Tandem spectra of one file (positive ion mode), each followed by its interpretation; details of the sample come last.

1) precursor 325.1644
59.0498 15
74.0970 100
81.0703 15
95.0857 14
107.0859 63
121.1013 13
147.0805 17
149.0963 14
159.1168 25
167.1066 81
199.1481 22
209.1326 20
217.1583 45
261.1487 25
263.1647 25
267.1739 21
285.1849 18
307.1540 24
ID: Likely formula C17H24O6 ([M+H]+, ion C17H25O6+). (p = 0.87). RT 4.1 min.
Fragment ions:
307.1540 = C17H23O5+ (loss of H2O)
263.1647 = C16H23O3+ (loss of CH2O3)
261.1487 = C16H21O3+ (loss of CH2O2 + H2O)
217.1583 = C15H21O+
209.1326 = C16H17+
199.1481 = C15H19+
167.1066 = C10H15O2+
149.0963 = C10H13O+
147.0805 = C10H11O+
107.0859 = C8H11+
95.0857 = C7H11+
81.0703 = C6H9+
59.0498 = C3H7O+

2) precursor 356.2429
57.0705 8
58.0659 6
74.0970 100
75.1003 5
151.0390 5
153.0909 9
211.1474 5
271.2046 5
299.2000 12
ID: Composition C19H34NO5+; not identified further. This scan alone may not settle the call. (p = 0.94). RT 4.1 min.
Fragment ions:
211.1474 = C16H19+
153.0909 = C9H13O2+
151.0390 = C8H7O3+
57.0705 = C4H9+

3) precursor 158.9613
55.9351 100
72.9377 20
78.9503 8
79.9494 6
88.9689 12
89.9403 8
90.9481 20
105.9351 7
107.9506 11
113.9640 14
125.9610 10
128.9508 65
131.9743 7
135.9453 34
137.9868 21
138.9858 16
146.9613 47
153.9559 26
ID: Reads as inorganic or metal-containing ion. (p = 0.80). RT 4.1 min.

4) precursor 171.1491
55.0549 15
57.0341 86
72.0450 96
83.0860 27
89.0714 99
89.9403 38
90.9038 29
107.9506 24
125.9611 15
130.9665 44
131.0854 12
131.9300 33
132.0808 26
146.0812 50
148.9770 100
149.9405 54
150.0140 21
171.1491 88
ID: Likely formula C9H18N2O ([M+H]+, ion C9H19N2O+). Some main peaks are unassigned, so the spectrum may be mixed. RT 4.1 min.

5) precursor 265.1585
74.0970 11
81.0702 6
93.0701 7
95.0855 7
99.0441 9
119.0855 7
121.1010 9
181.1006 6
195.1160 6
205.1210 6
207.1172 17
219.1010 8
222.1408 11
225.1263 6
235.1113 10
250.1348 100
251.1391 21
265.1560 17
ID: Best ion formula, uncertain: C19H21O+. (p = 0.79). RT 4.1 min.
Fragment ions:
265.1560 = precursor
250.1348 = C18H18O+•
235.1113 = C17H15O+ (loss of C2H6)
222.1408 = C17H18+•
207.1172 = C16H15+ (loss of C3H6O)
195.1160 = C15H15+ (loss of C4H6O)
181.1006 = C14H13+ (loss of C5H8O)
119.0855 = C9H11+
95.0855 = C7H11+
93.0701 = C7H9+
81.0702 = C6H9+

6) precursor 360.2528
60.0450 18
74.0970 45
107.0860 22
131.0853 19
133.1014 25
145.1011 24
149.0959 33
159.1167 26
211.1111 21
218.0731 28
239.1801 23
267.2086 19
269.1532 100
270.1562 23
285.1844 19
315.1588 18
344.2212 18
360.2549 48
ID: Composition C22H34NO3+; not identified further. (p = 0.91). RT 4.2 min.
Fragment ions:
360.2549 = precursor
344.2212 = C21H30NO3+ (loss of CH4)
285.1844 = C19H25O2+ (loss of C3H9NO)
239.1801 = C18H23+
149.0959 = C10H13O+
107.0860 = C8H11+
74.0970 = C4H12N+
60.0450 = C2H6NO+

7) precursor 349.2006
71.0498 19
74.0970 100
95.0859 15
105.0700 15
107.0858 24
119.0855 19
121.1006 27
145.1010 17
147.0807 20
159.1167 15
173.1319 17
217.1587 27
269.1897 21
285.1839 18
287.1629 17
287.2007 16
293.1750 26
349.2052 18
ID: Likely formula C20H28O5 ([M+H]+, ion C20H29O5+). (p = 0.90). RT 4.2 min.
Structure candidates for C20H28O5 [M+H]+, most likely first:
Gibberellin A53, C=C1CC23CC1(O)CCC2C1(C)CCCC(C)(C(=O)O)C1C3C(=O)O, p=0.15
Gibberellin A14, C=C1CC23CC1CCC2C1(C)CCC(O)C(C)(C(=O)O)C1C3C(=O)O, p=0.06
not listed, p=0.79
Fragment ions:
349.2052 = precursor
293.1750 = C17H25O4+ (loss of C3H4O)
287.2007 = C19H27O2+ (loss of CH2O3)
269.1897 = C19H25O+ (loss of CH4O4)
217.1587 = C15H21O+
147.0807 = C10H11O+
119.0855 = C9H11+
107.0858 = C8H11+
105.0700 = C8H9+
95.0859 = C7H11+
71.0498 = C4H7O+

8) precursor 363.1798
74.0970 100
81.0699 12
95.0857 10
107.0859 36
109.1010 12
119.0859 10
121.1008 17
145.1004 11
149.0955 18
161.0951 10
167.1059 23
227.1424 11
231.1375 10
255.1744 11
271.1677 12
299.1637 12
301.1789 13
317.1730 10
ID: Composition C20H27O6+; not identified further. (p = 1.00). RT 4.2 min.
Fragment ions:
299.1637 = C19H23O3+ (loss of CH2O2 + H2O)
255.1744 = C18H23O+
231.1375 = C15H19O2+
227.1424 = C16H19O+
167.1059 = C10H15O2+
149.0955 = C10H13O+
119.0859 = C9H11+
109.1010 = C8H13+
107.0859 = C8H11+
95.0857 = C7H11+
81.0699 = C6H9+

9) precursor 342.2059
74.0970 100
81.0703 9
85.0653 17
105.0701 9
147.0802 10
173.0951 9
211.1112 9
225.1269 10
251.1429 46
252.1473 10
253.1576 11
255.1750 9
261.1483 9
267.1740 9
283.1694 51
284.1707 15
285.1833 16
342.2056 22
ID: Best ion formula, uncertain: C21H28NO3+. (p = 0.75). RT 4.2 min.
Fragment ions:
342.2056 = precursor
283.1694 = C19H23O2+ (loss of C2H5NO)
267.1740 = C19H23O+ (loss of C2H5NO2)
261.1483 = C16H21O3+ (loss of C5H7N)
255.1750 = C18H23O+ (loss of C3H5NO2)
251.1429 = C18H19O+ (loss of C3H9NO2)
225.1269 = C16H17O+
211.1112 = C15H15O+
147.0802 = C10H11O+
105.0701 = C8H9+
85.0653 = C5H9O+
81.0703 = C6H9+
74.0970 = C4H12N+

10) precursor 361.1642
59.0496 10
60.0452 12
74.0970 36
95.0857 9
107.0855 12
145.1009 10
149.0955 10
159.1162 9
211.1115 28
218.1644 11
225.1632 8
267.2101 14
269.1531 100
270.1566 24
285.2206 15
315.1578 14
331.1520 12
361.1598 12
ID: Likely formula C20H24O6 ([M+H]+, ion C20H25O6+). (p = 0.72). RT 4.2 min.
Fragment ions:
269.1531 = C18H21O2+ (loss of C2H4O4)
225.1632 = C17H21+
211.1115 = C15H15O+
149.0955 = C10H13O+
107.0855 = C8H11+
95.0857 = C7H11+
59.0496 = C3H7O+

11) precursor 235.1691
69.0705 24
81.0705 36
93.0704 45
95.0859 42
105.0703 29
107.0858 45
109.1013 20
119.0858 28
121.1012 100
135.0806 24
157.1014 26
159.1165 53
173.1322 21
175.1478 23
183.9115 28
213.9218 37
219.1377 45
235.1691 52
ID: Likely formula C15H22O2 ([M+H]+, ion C15H23O2+). (p = 0.84). RT 4.2 min.
Fragment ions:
235.1691 = precursor
219.1377 = C14H19O2+ (loss of CH4)
175.1478 = C13H19+ (loss of C2H4O2)
157.1014 = C12H13+ (loss of C3H10O2)
135.0806 = C9H11O+
119.0858 = C9H11+
109.1013 = C8H13+
107.0858 = C8H11+
105.0703 = C8H9+
95.0859 = C7H11+
93.0704 = C7H9+
81.0705 = C6H9+
69.0705 = C5H9+

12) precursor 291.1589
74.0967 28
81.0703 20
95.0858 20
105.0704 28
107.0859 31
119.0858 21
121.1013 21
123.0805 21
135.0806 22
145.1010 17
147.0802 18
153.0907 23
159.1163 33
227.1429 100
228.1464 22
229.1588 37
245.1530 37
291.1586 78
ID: Likely formula C17H22O4 ([M+H]+, ion C17H23O4+). (p = 0.75). RT 4.2 min.
Fragment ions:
291.1586 = precursor
245.1530 = C16H21O2+ (loss of CH2O2)
229.1588 = C16H21O+ (loss of CH2O3)
227.1429 = C16H19O+ (loss of CH2O2 + H2O)
153.0907 = C9H13O2+
147.0802 = C10H11O+
135.0806 = C9H11O+
123.0805 = C8H11O+
119.0858 = C9H11+
107.0859 = C8H11+
105.0704 = C8H9+
95.0858 = C7H11+
81.0703 = C6H9+

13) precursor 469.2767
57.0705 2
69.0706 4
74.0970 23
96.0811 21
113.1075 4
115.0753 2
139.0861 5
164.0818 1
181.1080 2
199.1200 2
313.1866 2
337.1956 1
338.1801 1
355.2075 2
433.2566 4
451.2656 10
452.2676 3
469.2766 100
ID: [M+H]+ of C21H36N6O6, probably O=C(O)CCCCCNc1nc(NCCCCCC(=O)O)nc(NCCCCCC(=O)O)n1. (p = 0.72). RT 4.2 min.
Structure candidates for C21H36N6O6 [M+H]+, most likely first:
O=C(O)CCCCCNc1nc(NCCCCCC(=O)O)nc(NCCCCCC(=O)O)n1, p=0.72
not listed, p=0.28
Fragment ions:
469.2766 = precursor
451.2656 = C21H35N6O5+ (loss of H2O)
433.2566 = C21H33N6O4+ (loss of 2 H2O)
313.1866 = C14H25N4O4+
164.0818 = C8H10N3O+
139.0861 = C7H11N2O+
115.0753 = C6H11O2+ (piece *CCCCCC(=O)O)
113.1075 = C6H13N2+
96.0811 = C6H10N+
74.0970 = C4H12N+
69.0706 = C5H9+
57.0705 = C4H9+

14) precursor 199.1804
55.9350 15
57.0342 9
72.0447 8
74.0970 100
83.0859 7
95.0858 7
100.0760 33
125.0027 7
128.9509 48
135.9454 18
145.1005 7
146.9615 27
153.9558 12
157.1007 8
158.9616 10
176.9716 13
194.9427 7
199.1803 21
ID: Likely formula C11H22N2O ([M+H]+, ion C11H23N2O+). RT 4.2 min.

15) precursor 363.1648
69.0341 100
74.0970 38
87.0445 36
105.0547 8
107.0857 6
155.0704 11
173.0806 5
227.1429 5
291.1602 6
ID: Likely formula C16H26O9 ([M+H]+, ion C16H27O9+). (p = 0.89). RT 4.3 min.
Structure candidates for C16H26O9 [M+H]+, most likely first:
CC(O)CC(=O)OC(C)CC(=O)OC(C)CC(=O)OC(C)CC(=O)O, p=0.49
not listed, p=0.51
Fragment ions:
173.0806 = C8H13O4+
155.0704 = C8H11O3+
107.0857 = C8H11+
105.0547 = C4H9O3+
87.0445 = C4H7O2+
69.0341 = C4H5O+

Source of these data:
Source given for the study: environmental samples
Mass spectrometer: Q Exactive HF
Study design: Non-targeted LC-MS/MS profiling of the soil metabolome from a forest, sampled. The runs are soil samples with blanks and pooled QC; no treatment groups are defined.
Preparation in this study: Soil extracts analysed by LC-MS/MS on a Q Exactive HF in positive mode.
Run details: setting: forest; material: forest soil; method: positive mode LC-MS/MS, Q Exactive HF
Project: Tuebingen Forest Soil Meta-Metabolome
